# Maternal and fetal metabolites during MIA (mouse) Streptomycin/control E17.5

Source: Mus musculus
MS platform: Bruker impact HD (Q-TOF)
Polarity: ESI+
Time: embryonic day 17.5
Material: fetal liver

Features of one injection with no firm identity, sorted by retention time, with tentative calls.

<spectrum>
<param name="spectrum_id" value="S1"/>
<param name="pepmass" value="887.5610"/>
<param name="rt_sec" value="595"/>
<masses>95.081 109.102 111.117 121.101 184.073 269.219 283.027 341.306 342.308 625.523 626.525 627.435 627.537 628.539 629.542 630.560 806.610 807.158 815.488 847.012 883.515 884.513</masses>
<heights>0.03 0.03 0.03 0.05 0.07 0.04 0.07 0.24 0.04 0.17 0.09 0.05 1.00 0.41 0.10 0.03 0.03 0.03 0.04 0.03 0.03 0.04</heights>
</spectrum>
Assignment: Likely formula C47H83O13P ([M+H]+, ion C47H84O13P+). Class: Glycerophospholipids. (p = 0.72).
Peaks: 627.537 = C41H71O4+; 625.523 = C41H69O4+; 341.306 = C21H41O3+; 121.101 = C9H13+

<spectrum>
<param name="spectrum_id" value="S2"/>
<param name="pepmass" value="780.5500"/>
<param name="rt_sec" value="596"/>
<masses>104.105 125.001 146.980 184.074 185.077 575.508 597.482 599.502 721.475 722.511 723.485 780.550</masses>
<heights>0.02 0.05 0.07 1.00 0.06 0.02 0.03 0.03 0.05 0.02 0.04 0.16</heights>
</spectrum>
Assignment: Likely formula C44H78NO8P ([M+H]+, ion C44H79NO8P+). Class: Glycerophospholipids. A better scan would help confirm this. (p = 0.91).
Peaks: 721.475 = C41H70O8P+; 184.074 = C5H15NO4P+; 125.001 = C2H6O4P+

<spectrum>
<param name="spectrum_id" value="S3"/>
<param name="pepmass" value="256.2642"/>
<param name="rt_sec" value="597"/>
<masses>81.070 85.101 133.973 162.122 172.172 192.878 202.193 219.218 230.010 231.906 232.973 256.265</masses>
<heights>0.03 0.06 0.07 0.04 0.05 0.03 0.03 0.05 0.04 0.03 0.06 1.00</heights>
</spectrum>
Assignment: Tentative composition C16H34NO+.

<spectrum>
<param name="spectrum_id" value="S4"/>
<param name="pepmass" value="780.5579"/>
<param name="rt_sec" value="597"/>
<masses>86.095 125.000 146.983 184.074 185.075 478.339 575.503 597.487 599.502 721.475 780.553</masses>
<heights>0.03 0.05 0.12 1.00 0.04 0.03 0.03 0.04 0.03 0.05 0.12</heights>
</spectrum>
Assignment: Tentative composition C42H80NNaO8P+. Class: Glycerophospholipids. (p = 0.62).
Peaks: 780.553 = C42H80NNaO8P+ (precursor); 721.475 = C39H71NaO8P+

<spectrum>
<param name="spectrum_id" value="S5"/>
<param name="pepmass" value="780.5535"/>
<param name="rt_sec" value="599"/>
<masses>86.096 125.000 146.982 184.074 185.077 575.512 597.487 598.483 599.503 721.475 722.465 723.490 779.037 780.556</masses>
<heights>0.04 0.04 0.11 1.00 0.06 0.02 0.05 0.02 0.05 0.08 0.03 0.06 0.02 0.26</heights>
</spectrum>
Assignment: Tentative composition C42H80NNaO8P+. Class: Glycerophospholipids. (p = 0.62).
Peaks: 780.556 = C42H80NNaO8P+ (precursor); 723.490 = C39H73NaO8P+; 721.475 = C39H71NaO8P+; 146.982 = C2H5NaO4P+

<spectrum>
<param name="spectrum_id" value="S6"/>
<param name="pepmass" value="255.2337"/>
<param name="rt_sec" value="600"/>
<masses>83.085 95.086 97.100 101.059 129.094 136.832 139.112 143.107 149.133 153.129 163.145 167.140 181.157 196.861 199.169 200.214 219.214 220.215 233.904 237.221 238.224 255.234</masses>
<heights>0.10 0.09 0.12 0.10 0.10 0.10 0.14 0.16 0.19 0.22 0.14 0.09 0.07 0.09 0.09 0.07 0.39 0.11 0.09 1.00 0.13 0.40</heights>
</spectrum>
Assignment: Ion formula C16H31O2+; adduct and structure open.

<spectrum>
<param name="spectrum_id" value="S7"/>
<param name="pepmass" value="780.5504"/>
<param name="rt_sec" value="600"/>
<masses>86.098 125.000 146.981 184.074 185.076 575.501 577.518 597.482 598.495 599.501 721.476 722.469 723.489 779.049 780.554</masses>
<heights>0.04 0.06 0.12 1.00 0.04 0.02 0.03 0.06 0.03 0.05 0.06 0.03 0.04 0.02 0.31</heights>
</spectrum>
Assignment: Tentative composition C42H80NNaO8P+. Class: Glycerophospholipids. (p = 0.62).
Peaks: 780.554 = C42H80NNaO8P+ (precursor); 723.489 = C39H73NaO8P+; 721.476 = C39H71NaO8P+; 146.981 = C2H5NaO4P+

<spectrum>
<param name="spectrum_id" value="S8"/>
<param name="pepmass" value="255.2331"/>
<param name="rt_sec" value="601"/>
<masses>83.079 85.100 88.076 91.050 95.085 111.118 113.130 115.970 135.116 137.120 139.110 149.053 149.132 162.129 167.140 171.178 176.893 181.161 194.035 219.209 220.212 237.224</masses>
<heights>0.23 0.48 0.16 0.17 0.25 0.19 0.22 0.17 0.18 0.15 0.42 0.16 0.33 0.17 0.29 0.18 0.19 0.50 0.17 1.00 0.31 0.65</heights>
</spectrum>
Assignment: Tentative composition C16H31O2+. Some main peaks are unassigned, so the spectrum may be mixed.

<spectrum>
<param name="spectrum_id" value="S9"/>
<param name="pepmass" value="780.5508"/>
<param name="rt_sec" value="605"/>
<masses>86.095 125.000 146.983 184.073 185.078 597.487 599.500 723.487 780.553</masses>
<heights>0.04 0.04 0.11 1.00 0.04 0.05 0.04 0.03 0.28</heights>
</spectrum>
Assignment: Tentative composition C42H80NNaO8P+. Class: Glycerophospholipids. (p = 0.62).
Peaks: 780.553 = C42H80NNaO8P+ (precursor); 146.983 = C2H5NaO4P+

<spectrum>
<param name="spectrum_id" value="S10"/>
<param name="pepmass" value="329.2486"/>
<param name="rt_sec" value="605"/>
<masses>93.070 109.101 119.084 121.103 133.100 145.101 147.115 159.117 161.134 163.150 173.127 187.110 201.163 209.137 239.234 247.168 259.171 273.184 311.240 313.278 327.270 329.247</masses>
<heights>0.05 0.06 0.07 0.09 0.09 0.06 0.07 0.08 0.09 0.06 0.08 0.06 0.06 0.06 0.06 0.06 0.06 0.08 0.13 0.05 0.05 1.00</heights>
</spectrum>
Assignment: Ion formula C22H33O2+; adduct and structure open.

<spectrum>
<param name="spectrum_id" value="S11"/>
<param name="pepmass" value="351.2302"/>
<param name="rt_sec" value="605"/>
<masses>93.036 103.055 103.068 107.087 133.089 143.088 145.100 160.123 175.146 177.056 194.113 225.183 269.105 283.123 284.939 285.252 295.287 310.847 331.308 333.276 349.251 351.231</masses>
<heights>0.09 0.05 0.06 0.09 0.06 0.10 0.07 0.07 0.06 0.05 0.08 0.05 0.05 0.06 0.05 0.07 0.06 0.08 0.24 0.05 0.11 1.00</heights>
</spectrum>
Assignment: Ion formula C22H32NaO2+; adduct and structure open. This ion alone may not settle the call.

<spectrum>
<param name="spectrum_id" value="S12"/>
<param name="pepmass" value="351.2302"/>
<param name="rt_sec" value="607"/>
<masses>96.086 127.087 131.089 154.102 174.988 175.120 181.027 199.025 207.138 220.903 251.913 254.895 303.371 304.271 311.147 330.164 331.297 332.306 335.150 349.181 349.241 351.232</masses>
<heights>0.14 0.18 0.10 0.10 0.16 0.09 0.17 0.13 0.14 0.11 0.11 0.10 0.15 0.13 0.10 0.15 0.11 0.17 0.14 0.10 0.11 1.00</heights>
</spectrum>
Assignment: Ion formula C22H32NaO2+; adduct and structure open. This ion alone may not settle the call. Some main peaks are unassigned, so the spectrum may be mixed.

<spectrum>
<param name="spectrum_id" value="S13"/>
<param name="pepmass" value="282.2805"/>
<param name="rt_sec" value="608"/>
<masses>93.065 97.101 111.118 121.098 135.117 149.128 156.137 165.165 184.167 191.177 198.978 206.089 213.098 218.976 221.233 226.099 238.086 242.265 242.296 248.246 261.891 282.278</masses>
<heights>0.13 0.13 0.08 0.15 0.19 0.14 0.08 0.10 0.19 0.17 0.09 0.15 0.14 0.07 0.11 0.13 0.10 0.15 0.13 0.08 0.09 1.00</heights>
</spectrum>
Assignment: Ion formula C18H36NO+; adduct and structure open. A better scan would help confirm this. Some main peaks are unassigned, so the spectrum may be mixed.

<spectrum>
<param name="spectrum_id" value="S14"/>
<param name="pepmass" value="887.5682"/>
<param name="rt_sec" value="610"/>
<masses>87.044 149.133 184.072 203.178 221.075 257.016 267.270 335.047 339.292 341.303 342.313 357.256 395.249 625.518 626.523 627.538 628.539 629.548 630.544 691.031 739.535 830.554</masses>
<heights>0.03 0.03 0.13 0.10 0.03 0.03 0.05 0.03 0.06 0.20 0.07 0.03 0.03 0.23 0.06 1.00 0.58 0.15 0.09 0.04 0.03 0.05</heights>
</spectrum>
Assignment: A weak lead: PI 38:4, C47H83O13P, [M+H]+. (p = 0.51).
Peaks: 629.548 = C41H73O4+; 627.538 = C41H71O4+; 341.303 = C21H41O3+; 339.292 = C21H39O3+; 267.270 = C18H35O+; 203.178 = C15H23+

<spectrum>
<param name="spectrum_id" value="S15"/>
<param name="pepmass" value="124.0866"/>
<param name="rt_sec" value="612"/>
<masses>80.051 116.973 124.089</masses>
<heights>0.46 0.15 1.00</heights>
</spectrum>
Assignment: Ion formula C6H10N3+; adduct and structure open. A better scan would help confirm this.

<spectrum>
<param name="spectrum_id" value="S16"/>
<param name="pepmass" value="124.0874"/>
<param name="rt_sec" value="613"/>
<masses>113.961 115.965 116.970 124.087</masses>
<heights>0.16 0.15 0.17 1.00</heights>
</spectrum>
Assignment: Tentative composition C6H10N3+. A better scan would help confirm this.

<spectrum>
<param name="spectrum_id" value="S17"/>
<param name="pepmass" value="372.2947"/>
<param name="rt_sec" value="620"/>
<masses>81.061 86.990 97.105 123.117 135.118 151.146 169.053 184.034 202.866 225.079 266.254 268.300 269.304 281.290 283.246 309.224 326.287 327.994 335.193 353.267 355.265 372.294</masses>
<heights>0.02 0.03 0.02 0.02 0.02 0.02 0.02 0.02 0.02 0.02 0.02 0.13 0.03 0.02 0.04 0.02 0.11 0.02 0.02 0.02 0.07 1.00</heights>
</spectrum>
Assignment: Candidate ion formulas, none certain: C21H42NO2S+, score 0.76. Top candidate: [M+H]+ of C21H41NO2S. If C21H42NO2S+: fragment formulas: 355.265 C21H39O2S+, 326.287 C20H40NS+, 309.224 C19H33OS+, 283.246 C18H35S+, 268.300 C18H38N+, 135.118 C10H15+, 123.117 C9H15+, 86.990 C3H3OS+. Precursor loses CH2O2 to 326.287.

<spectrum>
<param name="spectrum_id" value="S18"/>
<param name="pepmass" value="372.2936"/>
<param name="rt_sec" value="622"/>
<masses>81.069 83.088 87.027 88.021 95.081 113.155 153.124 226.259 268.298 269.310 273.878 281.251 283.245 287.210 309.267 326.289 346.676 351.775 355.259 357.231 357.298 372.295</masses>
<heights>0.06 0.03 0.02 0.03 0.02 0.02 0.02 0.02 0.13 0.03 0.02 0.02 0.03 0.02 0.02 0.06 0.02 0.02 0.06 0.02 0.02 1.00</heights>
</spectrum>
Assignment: Tentative composition C21H42NO2S+.

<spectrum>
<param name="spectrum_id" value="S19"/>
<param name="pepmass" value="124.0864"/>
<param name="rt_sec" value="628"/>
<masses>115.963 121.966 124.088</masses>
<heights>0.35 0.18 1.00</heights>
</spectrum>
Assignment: Ion formula C6H10N3+; adduct and structure open. A better scan would help confirm this.

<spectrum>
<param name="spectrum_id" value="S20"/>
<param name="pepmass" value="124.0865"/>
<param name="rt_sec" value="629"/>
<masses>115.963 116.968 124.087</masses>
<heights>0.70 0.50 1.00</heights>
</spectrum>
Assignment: Ion formula C6H10N3+; adduct and structure open. A better scan would help confirm this.

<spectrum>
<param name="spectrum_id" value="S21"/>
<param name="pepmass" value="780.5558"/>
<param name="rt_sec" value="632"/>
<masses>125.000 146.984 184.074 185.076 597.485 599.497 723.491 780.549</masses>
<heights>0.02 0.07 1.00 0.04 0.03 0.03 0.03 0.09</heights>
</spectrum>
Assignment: Tentative composition C42H80NNaO8P+. Class: Glycerophospholipids. (p = 0.62).
Peaks: 780.549 = C42H80NNaO8P+ (precursor); 146.984 = C4H4O4P+

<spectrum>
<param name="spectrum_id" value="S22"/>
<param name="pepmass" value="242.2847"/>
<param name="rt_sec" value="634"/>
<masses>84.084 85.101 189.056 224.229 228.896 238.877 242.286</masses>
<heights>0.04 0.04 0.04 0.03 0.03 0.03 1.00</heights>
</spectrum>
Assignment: Tentative composition C16H36N+.
